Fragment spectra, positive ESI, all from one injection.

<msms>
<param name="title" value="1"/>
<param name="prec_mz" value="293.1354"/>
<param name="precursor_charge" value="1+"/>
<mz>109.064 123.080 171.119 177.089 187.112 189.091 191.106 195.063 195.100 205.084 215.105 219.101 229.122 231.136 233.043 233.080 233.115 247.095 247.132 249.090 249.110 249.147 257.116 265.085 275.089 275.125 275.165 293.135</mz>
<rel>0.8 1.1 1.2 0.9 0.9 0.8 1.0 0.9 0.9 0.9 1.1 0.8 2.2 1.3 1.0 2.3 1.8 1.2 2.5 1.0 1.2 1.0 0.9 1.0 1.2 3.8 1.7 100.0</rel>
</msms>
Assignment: The ion is C14H22NaO5+. This ion alone may not settle the call. Observed at 4.8 min.

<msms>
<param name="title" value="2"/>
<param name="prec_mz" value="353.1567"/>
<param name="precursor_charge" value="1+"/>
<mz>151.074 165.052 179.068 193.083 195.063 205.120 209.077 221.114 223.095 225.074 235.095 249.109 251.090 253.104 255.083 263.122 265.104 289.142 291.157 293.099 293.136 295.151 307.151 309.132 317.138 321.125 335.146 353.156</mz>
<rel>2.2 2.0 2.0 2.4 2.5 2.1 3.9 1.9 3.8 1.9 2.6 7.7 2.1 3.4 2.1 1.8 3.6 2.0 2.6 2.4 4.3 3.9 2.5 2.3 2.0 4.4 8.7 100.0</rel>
<ion>"C9H11O2+" "C7H10NaO3+" "" "C9H14NaO3+" "C8H12NaO4+" "C11H18NaO2+" "C9H14NaO4+" "C11H18NaO3+" "" "" "C13H15O4+" "C12H18NaO4+" "C13H15O5+" "C11H18NaO5+" "C10H16NaO6+" "" "C12H18NaO5+" "" "" "C13H18NaO6+" "C14H22NaO5+" "C14H24NaO5+" "C15H24NaO5+" "" "" "" "C16H24NaO6+" "precursor"</ion>
</msms>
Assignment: Tentative composition C16H26NaO7+. Estimated probability 0.56. Observed at 4.8 min.

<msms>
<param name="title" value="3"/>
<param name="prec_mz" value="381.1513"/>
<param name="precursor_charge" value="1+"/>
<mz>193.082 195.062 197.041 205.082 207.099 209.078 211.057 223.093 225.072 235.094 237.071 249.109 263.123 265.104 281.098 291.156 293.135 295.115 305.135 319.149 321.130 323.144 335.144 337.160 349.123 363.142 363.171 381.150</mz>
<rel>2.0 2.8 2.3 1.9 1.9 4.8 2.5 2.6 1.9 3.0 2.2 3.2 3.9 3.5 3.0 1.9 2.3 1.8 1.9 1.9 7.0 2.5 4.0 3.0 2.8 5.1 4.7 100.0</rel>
<ion>"C9H14NaO3+" "C8H12NaO4+" "C7H10NaO5+" "C10H14NaO3+" "C10H16NaO3+" "C9H14NaO4+" "C8H12NaO5+" "C10H16NaO4+" "C9H14NaO5+" "C11H16NaO4+" "C10H14NaO5+" "C12H18NaO4+" "" "C12H18NaO5+" "C12H18NaO6+" "C15H24NaO4+" "C14H22NaO5+" "C13H20NaO6+" "C15H22NaO5+" "" "C15H22NaO6+" "C15H24NaO6+" "" "C16H26NaO6+" "C16H22NaO7+" "" "" "precursor"</ion>
</msms>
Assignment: Ion C17H26NaO8+, likely [M+Na]+ of C17H26O8; structure open. Estimated probability 0.78. Observed at 4.9 min.

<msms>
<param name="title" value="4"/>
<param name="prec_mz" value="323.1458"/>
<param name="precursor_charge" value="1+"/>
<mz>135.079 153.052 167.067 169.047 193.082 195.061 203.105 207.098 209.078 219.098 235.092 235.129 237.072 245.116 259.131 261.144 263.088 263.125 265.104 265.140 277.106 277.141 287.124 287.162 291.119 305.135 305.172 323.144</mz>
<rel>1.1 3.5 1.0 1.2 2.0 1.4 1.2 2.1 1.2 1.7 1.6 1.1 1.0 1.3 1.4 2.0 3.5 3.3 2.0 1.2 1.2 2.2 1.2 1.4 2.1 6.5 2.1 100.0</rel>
<ion>"C9H11O+" "C6H10NaO3+" "C7H12NaO3+" "C6H10NaO4+" "C9H14NaO3+" "C8H12NaO4+" "" "C10H16NaO3+" "C9H14NaO4+" "C11H16NaO3+" "C11H16NaO4+" "C12H20NaO3+" "C10H14NaO5+" "C15H17O3+" "" "" "C12H16NaO5+" "C13H20NaO4+" "C12H18NaO5+" "C13H22NaO4+" "" "C14H22NaO4+" "" "" "C14H20NaO5+" "C15H22NaO5+" "" "precursor"</ion>
</msms>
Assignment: Tentative composition C15H24NaO6+. Estimated probability 0.60. Observed at 4.9 min.

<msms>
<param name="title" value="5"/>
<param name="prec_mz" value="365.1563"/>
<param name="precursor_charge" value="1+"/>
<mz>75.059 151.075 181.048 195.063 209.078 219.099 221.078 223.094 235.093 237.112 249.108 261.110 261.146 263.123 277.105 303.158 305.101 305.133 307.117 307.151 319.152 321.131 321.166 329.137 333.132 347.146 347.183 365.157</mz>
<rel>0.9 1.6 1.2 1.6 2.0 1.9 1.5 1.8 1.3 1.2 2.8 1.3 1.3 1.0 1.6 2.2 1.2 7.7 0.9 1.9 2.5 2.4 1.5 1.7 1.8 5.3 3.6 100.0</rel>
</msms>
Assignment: Ion C17H26NaO7+, likely [M+Na]+ of C17H26O7; structure open. Observed at 4.9 min.

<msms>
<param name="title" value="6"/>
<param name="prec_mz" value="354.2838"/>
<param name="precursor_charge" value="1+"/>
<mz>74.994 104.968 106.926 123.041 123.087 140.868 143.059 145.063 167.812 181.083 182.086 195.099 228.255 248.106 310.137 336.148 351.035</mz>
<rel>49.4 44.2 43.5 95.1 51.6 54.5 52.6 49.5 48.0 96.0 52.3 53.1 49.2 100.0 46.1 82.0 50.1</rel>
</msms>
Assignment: The ion is C17H40NO6+. This scan alone may not settle the call. Observed at 5.0 min.

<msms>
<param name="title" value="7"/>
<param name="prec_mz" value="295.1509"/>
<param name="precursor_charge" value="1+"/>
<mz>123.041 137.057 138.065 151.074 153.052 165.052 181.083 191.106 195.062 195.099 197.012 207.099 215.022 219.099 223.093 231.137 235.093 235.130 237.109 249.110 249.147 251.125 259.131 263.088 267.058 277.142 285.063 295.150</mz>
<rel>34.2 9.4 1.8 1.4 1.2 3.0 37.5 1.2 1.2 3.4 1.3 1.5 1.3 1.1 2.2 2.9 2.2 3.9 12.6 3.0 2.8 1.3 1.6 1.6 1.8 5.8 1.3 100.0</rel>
<ion>"C5H8NaO2+" "C6H10NaO2+" "" "" "" "C7H10NaO3+" "C8H14NaO3+" "" "" "C9H16NaO3+" "" "C10H16NaO3+" "" "" "C10H16NaO4+" "" "C11H16NaO4+" "C12H20NaO3+" "C11H18NaO4+" "" "" "" "" "" "" "" "" "precursor"</ion>
</msms>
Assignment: Tentative composition C14H24NaO5+. Estimated probability 0.75. Observed at 5.0 min.

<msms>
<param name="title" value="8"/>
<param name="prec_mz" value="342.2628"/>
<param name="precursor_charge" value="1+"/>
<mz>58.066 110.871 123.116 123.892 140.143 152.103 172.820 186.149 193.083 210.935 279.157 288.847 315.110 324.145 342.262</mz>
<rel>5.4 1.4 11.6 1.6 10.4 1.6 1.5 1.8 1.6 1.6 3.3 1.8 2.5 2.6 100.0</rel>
<ion>"C3H8N+" "" "C9H15+" "" "C9H18N+" "" "" "C10H20NO2+" "" "" "" "" "" "" "precursor"</ion>
</msms>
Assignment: Tentative composition C19H36NO4+. Estimated probability 0.86. Observed at 5.1 min.

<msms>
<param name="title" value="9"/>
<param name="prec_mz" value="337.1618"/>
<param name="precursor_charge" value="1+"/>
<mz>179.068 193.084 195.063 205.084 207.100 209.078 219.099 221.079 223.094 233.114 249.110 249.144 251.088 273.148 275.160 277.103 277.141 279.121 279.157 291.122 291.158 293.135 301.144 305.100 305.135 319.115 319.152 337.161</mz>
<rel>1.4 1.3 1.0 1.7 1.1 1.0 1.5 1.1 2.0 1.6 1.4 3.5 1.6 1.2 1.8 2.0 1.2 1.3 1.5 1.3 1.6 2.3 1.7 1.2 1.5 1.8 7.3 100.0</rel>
<ion>"C8H12NaO3+" "" "C8H12NaO4+" "C10H14NaO3+" "C12H15O3+" "C9H14NaO4+" "C11H16NaO3+" "" "C10H16NaO4+" "C12H18NaO3+" "" "C13H22NaO3+" "C11H16NaO5+" "" "C15H24NaO3+" "C13H18NaO5+" "" "" "" "" "" "C14H22NaO5+" "" "" "C15H22NaO5+" "" "" "precursor"</ion>
</msms>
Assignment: Ion C16H26NaO6+, likely [M+Na]+ of C16H26O6; structure open. This scan alone may not settle the call. Estimated probability 0.90. Observed at 5.1 min.

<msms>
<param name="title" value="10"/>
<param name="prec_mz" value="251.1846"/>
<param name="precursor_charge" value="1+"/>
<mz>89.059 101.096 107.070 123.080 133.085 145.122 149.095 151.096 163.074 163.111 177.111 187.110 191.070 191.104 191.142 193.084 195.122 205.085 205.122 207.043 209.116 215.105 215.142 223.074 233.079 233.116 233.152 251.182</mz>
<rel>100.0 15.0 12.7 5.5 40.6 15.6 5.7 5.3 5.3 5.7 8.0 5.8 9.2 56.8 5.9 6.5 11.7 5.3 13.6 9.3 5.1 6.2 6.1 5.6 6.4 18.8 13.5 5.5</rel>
<ion>"C4H9O2+" "C6H13O+" "C4H11O3+" "C8H11O+" "C6H13O3+" "C8H17O2+" "C10H13O+" "C6H15O4+" "" "C11H15O+" "C8H17O4+" "" "" "" "" "" "C8H19O5+" "" "" "" "" "" "" "" "" "" "" "precursor"</ion>
</msms>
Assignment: Tentatively Tetraethyleneglycol monobutyl ether, CCCCOCCOCCOCCOCCO or a related isomer (C12H26O5, [M+H]+). Estimated probability 0.59. Observed at 5.1 min.
Candidates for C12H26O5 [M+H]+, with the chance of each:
- Tetraethyleneglycol monobutyl ether, CCCCOCCOCCOCCOCCO, p=35%
- none of these, p=65%

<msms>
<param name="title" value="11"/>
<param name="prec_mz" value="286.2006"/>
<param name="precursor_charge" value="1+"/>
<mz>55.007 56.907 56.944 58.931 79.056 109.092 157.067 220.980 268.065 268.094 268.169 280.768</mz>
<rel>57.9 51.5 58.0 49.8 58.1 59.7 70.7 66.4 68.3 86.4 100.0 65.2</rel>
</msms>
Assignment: Tentative composition C15H28NO4+. This scan alone may not settle the call. Observed at 5.2 min.

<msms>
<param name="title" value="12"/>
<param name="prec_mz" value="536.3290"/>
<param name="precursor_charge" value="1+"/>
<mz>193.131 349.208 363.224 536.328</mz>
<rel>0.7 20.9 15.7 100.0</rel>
<ion>"" "C17H30N2NaO4+" "C18H32N2NaO4+" "precursor"</ion>
</msms>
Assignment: Tentative composition C26H47N3NaO7+. Estimated probability 0.67. Observed at 5.5 min.

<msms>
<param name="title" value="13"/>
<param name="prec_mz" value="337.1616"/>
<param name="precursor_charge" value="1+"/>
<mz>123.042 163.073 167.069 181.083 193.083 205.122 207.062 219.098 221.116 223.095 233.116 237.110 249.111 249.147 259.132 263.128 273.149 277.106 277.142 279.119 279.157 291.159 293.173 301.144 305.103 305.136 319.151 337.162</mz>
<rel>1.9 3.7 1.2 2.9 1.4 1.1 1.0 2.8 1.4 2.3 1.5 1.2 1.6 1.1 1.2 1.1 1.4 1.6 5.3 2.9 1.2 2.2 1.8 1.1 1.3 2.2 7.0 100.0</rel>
<ion>"C5H8NaO2+" "C8H12NaO2+" "C9H11O3+" "C8H14NaO3+" "C9H14NaO3+" "C13H17O2+" "C9H12NaO4+" "C11H16NaO3+" "C13H17O3+" "" "C14H17O3+" "C11H18NaO4+" "C14H17O4+" "C15H21O3+" "C16H19O3+" "C15H19O4+" "" "" "C16H21O4+" "C13H20NaO5+" "C16H23O4+" "" "" "" "" "C15H22NaO5+" "C16H24NaO5+" "precursor"</ion>
</msms>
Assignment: Tentative composition C16H26NaO6+. This ion alone may not settle the call. Estimated probability 0.58. Observed at 5.5 min.

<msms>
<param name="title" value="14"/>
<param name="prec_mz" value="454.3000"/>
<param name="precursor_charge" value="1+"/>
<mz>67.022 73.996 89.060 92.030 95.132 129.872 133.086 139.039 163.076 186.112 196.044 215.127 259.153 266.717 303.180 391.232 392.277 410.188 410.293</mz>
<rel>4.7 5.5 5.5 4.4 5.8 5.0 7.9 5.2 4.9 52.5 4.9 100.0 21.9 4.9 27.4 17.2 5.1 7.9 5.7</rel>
<ion>"" "" "C4H9O2+" "" "" "" "C6H13O3+" "C7H7O3+" "" "C9H16NO3+" "C5H10NO7+" "C11H19O4+" "" "" "" "C19H35O8+" "" "" ""</ion>
</msms>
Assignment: Tentative composition C21H44NO9+. This scan alone may not settle the call. Estimated probability 0.75. Observed at 5.6 min.

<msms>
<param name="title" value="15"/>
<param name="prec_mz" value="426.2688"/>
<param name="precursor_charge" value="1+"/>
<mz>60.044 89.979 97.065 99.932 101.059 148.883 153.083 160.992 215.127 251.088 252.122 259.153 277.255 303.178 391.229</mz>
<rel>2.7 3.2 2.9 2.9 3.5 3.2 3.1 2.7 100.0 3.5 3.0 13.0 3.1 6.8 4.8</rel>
<ion>"" "" "" "" "" "" "" "" "C11H19O4+" "" "" "" "" "" ""</ion>
</msms>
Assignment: Ion C19H40NO9+, likely [M+NH4]+ of C19H36O9; structure open. This scan alone may not settle the call. Estimated probability 0.78. Observed at 5.6 min.
Candidates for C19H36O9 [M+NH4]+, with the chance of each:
- O=C(O)CCCCCCCC(=O)OCCOCCOCCOCCOCCO (in silico), p=15%
- none of these, p=85%

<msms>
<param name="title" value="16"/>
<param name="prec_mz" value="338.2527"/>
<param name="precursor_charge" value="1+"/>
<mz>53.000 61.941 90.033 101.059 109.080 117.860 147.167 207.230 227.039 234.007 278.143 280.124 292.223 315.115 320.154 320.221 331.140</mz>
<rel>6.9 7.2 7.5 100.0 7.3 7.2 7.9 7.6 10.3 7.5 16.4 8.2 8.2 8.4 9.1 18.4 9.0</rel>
<ion>"" "" "C6H4N+" "C5H9O2+" "" "" "" "" "" "" "" "" "" "" "" "" ""</ion>
</msms>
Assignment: Tentative composition C16H36NO6+. This ion alone may not settle the call. Estimated probability 0.54. Observed at 5.7 min.

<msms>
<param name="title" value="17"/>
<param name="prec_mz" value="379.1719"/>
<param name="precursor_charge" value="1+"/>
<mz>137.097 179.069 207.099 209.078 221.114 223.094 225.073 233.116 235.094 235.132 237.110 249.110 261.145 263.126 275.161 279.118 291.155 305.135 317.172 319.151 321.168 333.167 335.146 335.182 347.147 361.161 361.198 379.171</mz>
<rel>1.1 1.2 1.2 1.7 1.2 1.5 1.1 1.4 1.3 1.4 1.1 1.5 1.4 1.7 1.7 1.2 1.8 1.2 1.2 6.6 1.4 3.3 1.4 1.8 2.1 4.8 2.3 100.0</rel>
<ion>"" "C10H11O3+" "C10H16NaO3+" "C9H14NaO4+" "C11H18NaO3+" "" "C9H14NaO5+" "C14H17O3+" "" "C14H19O3+" "C11H18NaO4+" "" "C14H22NaO3+" "" "C15H24NaO3+" "C13H20NaO5+" "C15H24NaO4+" "C15H22NaO5+" "" "C16H24NaO5+" "C18H25O5+" "C17H26NaO5+" "C16H24NaO6+" "C17H28NaO5+" "" "C18H26NaO6+" "" "precursor"</ion>
</msms>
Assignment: Tentative composition C18H28NaO7+. Estimated probability 0.59. Observed at 5.7 min.

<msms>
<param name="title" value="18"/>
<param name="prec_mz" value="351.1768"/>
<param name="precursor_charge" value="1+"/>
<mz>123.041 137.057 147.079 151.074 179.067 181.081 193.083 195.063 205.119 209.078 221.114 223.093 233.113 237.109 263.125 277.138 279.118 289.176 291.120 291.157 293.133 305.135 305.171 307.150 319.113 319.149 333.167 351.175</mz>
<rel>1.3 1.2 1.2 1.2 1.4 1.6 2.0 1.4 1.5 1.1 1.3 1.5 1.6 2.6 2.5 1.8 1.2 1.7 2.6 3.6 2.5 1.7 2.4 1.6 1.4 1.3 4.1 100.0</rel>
<ion>"C5H8NaO2+" "C6H10NaO2+" "C10H11O+" "" "C8H12NaO3+" "" "C9H14NaO3+" "C8H12NaO4+" "C11H18NaO2+" "C9H14NaO4+" "C11H18NaO3+" "C10H16NaO4+" "C12H18NaO3+" "C11H18NaO4+" "C13H20NaO4+" "" "" "C16H26NaO3+" "C14H20NaO5+" "C17H23O4+" "" "C15H22NaO5+" "C16H26NaO4+" "C15H24NaO5+" "" "C16H24NaO5+" "C17H26NaO5+" "precursor"</ion>
</msms>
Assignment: Tentative composition C17H28NaO6+. Estimated probability 0.83. Observed at 5.7 min.

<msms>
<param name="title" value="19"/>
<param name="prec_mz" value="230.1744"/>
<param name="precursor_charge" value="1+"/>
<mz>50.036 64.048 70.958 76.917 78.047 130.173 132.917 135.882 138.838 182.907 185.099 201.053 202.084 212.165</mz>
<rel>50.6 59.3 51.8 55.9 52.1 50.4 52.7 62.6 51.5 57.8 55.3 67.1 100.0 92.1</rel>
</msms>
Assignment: Tentative composition C12H24NO3+. Observed at 5.8 min.

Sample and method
Source given for the study: environmental samples
MS platform: LTQ Orbitrap Elite
Study design: Coastal water and aerosol were sampled near a polluted river mouth and a reference pier to test whether coastal water pollution transfers to the air in sea spray aerosol. Non-targeted LC-MS/MS profiled dissolved organic matter in water and aerosol extracts from several sites.
Run details: setting: coastal air; material: aerosol; latitude and longitude as deposited: 32.87 N, 117.25 W; method: LC-MS/MS positive mode, LTQ Orbitrap Elite
Title: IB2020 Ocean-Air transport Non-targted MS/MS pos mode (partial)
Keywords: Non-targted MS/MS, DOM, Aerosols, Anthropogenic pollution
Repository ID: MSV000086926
